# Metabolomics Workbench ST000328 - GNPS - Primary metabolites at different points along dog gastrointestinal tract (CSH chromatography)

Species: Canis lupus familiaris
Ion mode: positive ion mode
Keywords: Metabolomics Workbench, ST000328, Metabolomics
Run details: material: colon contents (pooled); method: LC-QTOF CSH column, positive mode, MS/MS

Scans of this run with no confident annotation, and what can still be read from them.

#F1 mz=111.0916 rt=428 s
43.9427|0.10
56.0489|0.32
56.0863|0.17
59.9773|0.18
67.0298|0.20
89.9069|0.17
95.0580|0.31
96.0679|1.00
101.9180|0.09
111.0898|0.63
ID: Small ions: 67.0298 C3H3N2+, 56.0489 C3H6N+.

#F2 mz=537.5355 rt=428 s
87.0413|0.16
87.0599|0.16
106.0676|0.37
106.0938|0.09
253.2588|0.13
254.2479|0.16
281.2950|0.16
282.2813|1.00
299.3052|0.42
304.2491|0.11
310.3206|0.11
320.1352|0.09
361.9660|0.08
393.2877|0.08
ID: Likely formula C34H68N2O2 ([M+H]+, ion C34H69N2O2+).

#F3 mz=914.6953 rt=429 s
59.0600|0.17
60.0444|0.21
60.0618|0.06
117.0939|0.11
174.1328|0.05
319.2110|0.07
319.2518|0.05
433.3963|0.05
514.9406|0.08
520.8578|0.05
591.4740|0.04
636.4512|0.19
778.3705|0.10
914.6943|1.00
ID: Best ion formula, uncertain: C49H97NNaO12+. Another ion of the same compound would help confirm this.

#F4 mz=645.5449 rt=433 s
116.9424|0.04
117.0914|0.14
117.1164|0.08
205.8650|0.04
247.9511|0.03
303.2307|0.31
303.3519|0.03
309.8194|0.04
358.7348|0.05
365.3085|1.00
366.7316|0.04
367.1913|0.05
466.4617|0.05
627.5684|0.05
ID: Best ion formula, uncertain: C41H73O5+.

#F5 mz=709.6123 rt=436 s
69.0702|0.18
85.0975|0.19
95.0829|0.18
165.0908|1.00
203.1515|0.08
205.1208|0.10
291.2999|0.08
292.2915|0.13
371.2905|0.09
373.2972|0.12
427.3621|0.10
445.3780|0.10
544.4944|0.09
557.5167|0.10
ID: Best ion formula, uncertain: C47H81O4+.
Peak assignments: m/z 69.0702 C5H9+; m/z 165.0908 C10H13O2+; m/z 205.1208 C13H17O2+

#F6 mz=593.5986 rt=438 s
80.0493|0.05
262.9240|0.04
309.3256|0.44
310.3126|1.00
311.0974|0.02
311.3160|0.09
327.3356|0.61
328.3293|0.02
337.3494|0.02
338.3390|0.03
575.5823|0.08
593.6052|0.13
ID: Best ion formula, uncertain: C38H77N2O2+. This spectrum alone may not be enough to confirm it.
Candidates for C38H76N2O2 [M+H]+, with the chance of each: 41% CCCCCCCCCCCCCCCCCC(=O)NCCNC(=O)CCCCCCCCCCCCCCCCC; 59% not listed
Peak assignments: m/z 80.0493 C5H6N+; m/z 309.3256 C20H41N2+; m/z 327.3356 C20H43N2O+; m/z 575.5823 C38H75N2O+ (H2O lost)

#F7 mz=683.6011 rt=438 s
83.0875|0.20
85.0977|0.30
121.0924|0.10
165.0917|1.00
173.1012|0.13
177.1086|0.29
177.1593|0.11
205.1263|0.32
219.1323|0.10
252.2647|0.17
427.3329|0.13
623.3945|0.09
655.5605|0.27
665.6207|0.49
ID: Best ion formula, uncertain: C45H79O4+. Much of the strong signal is not assigned to this ion.

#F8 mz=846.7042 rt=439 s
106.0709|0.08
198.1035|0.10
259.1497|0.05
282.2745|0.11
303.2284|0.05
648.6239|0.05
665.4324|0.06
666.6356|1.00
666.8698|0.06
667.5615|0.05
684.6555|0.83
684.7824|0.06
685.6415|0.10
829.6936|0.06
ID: Likely formula C48H95NO10 ([M+H]+, ion C48H96NO10+). Likely class: Sphingolipids. This scan alone may not settle the call.
Peak assignments: m/z 648.6239 C42H82NO3+; m/z 666.6356 C42H84NO4+

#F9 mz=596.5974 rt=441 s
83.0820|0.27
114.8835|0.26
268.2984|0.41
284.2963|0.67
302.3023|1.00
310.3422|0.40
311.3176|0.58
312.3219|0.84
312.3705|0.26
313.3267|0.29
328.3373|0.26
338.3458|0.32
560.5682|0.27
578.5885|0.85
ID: Ion formula C38H78NO3+; adduct and structure open.

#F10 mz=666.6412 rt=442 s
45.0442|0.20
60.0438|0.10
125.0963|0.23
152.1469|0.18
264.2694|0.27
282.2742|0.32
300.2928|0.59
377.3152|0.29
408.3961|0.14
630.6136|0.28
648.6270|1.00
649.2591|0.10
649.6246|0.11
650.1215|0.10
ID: Likely formula C42H83NO4 ([M+H]+, ion C42H84NO4+). Likely class: Sphingolipids.
Peak assignments: m/z 60.0438 C2H6NO+; m/z 125.0963 C8H13O+; m/z 264.2694 C18H34N+; m/z 630.6136 C42H80NO2+ (2 H2O lost); m/z 648.6270 C42H82NO3+ (H2O lost)

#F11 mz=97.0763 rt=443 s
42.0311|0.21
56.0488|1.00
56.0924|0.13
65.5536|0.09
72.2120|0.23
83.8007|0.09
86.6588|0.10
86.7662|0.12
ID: Ion formula C5H9N2+; adduct and structure open.
Peak assignments: m/z 56.0488 C3H6N+ (C2H3N lost)

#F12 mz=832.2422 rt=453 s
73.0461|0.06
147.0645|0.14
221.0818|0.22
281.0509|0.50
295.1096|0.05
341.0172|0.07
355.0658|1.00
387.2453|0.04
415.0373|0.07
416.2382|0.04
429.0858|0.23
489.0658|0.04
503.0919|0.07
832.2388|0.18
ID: Reads as siloxane background ion.

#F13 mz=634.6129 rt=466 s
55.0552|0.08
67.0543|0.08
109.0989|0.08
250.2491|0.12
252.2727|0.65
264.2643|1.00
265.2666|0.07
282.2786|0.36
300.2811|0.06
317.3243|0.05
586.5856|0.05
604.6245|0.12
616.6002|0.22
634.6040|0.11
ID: Best ion formula, uncertain: C41H80NO3+. Another ion of the same compound would help confirm this. Much of the strong signal is not assigned to this ion.

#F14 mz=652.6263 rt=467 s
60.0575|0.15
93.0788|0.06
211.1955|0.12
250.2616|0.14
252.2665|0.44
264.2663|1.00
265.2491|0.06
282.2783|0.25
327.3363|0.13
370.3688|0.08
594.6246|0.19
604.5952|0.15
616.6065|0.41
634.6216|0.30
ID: Probably Cer 41:1;O3, C41H81NO4, as [M+H]+.
Peak assignments: m/z 252.2665 C17H34N+; m/z 264.2663 C18H34N+; m/z 282.2783 C18H36NO+; m/z 370.3688 C23H48NO2+

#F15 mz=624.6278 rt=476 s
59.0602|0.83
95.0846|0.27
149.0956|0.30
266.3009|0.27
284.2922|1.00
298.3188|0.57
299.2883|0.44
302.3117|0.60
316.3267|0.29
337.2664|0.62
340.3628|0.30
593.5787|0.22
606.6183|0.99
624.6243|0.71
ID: Tentatively the lipid Cer 40:0;O2 (C40H81NO3, [M+H]+). Much of the strong signal is not assigned to this ion.

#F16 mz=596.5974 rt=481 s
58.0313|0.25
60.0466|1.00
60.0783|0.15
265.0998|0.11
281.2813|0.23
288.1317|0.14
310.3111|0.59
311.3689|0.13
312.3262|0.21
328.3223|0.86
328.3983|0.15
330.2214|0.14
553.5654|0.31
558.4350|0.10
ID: Best ion formula, uncertain: C38H78NO3+.

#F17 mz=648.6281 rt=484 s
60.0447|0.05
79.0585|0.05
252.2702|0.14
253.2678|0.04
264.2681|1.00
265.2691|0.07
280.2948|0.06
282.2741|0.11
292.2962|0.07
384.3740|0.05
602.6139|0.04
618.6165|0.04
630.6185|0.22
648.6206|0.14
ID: Best ion formula, uncertain: C42H82NO3+. Another ion of the same compound would help confirm this.
Peak assignments: m/z 60.0447 C2H6NO+; m/z 264.2681 C18H34N+; m/z 618.6165 C41H80NO2+ (CH2O lost); m/z 630.6185 C42H80NO2+ (H2O lost); m/z 648.6206 C42H82NO3+ precursor

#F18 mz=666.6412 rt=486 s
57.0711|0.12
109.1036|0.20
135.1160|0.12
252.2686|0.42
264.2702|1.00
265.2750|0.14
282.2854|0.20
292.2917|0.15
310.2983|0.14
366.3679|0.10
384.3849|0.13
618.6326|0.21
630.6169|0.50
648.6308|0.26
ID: Ion formula C42H84NO4+; adduct and structure open.

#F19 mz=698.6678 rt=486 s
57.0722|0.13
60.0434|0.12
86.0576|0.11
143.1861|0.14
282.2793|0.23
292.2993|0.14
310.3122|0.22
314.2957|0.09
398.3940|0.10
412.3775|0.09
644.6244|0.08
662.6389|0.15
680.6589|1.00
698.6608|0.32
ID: Ion formula C43H88NO5+; adduct and structure open.

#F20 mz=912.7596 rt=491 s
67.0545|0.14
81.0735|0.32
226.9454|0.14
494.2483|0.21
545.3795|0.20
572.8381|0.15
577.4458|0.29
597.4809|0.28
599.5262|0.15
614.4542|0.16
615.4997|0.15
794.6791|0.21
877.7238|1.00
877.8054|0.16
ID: Best ion formula, uncertain: C57H100NO7+. The selected precursor is its M+2 isotope peak.

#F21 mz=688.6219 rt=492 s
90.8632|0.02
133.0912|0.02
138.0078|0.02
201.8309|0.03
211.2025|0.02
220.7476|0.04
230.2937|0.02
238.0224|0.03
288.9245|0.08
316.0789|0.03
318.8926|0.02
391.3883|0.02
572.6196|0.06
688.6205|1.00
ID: Best ion formula, uncertain: C42H83NNaO4+. Another ion of the same compound would help confirm this.

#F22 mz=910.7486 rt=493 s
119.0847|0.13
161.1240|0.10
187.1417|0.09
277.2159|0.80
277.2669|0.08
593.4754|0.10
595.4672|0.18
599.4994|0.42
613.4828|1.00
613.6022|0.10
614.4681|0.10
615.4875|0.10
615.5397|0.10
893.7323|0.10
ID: Best ion formula, uncertain: C57H100NO7+.
Peak assignments: m/z 119.0847 C9H11+; m/z 277.2159 C18H29O2+; m/z 593.4754 C36H65O6+; m/z 595.4672 C39H63O4+; m/z 599.4994 C39H67O4+; m/z 613.4828 C39H65O5+; m/z 615.4875 C38H65NO5+•

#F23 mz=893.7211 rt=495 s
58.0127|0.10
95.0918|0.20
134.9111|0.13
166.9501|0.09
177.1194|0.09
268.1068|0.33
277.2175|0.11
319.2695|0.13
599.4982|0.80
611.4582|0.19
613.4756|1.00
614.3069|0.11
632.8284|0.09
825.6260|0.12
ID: Best ion formula, uncertain: C57H97O7+. Another ion of the same compound would help confirm this. Much of the strong signal is not assigned to this ion.

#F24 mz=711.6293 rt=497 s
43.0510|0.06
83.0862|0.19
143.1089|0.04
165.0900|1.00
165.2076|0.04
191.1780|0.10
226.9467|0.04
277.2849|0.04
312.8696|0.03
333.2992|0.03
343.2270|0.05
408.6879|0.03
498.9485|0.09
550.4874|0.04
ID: Best ion formula, uncertain: C47H83O4+.
Peak assignments: m/z 83.0862 C6H11+; m/z 165.0900 C10H13O2+; m/z 191.1780 C14H23+; m/z 343.2270 C22H31O3+

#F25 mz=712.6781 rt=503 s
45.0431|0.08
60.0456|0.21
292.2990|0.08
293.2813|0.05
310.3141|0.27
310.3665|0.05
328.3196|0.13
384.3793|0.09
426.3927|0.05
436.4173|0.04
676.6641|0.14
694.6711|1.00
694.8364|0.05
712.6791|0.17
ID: Formula candidates: C44H90NO5+ (score 0.70, explains 35%). The first would be C44H89NO5 as [M+H]+. Under C44H90NO5+: assigned ions: 694.6711 C44H88NO4+, 426.3927 C26H52NO3+, 328.3196 C20H42NO2+, 293.2813 C20H37O+, 292.2990 C20H38N+.

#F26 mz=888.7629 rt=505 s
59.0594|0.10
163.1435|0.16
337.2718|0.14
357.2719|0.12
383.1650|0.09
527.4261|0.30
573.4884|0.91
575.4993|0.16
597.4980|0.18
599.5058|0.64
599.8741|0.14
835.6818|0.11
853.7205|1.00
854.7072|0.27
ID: Best ion formula, uncertain: C55H102NO7+.
Peak assignments: m/z 337.2718 C21H37O3+; m/z 527.4261 C31H59O6+; m/z 573.4884 C37H65O4+; m/z 575.4993 C37H67O4+; m/z 599.5058 C39H67O4+; m/z 853.7205 C55H97O6+ (H2O + NH3 lost)

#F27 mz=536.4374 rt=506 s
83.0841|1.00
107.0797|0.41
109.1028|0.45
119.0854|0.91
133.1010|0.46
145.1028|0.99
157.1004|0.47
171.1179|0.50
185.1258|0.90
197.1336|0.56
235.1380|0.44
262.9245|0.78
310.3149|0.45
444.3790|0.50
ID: Small ions: 157.1004 C12H13+, 133.1010 C10H13+, 119.0854 C9H11+.

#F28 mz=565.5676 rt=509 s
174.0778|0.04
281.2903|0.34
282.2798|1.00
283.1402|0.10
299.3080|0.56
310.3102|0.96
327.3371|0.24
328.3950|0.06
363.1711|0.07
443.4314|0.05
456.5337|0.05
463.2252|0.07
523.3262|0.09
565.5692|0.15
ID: Likely N-[2-(hexadecanoylamino)ethyl]octadecanamide, CCCCCCCCCCCCCCCCCC(=O)NCCNC(=O)CCCCCCCCCCCCCCC or a close isomer (C36H72N2O2, [M+H]+). Likely class: Fatty Acyls. This scan alone may not settle the call.
Candidates for C36H72N2O2 [M+H]+, with the chance of each: 74% N-[2-(hexadecanoylamino)ethyl]octadecanamide, CCCCCCCCCCCCCCCCCC(=O)NCCNC(=O)CCCCCCCCCCCCCCC; 26% not listed
Peak assignments: m/z 282.2798 C18H36NO+; m/z 310.3102 C20H40NO+; m/z 327.3371 C20H43N2O+; m/z 565.5692 C36H73N2O2+ precursor

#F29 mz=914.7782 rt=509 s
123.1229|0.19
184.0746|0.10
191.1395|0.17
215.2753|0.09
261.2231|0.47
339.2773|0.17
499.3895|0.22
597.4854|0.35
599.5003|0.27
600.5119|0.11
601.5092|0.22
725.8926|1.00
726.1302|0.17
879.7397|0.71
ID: Best ion formula, uncertain: C57H104NO7+. This spectrum alone may not be enough to confirm it.
Peak assignments: m/z 184.0746 C12H10NO+; m/z 499.3895 C36H51O+; m/z 597.4854 C39H65O4+; m/z 599.5003 C39H67O4+; m/z 600.5119 C39H68O4+•; m/z 601.5092 C38H67NO4+•; m/z 879.7397 C57H99O6+ (H2O + NH3 lost)
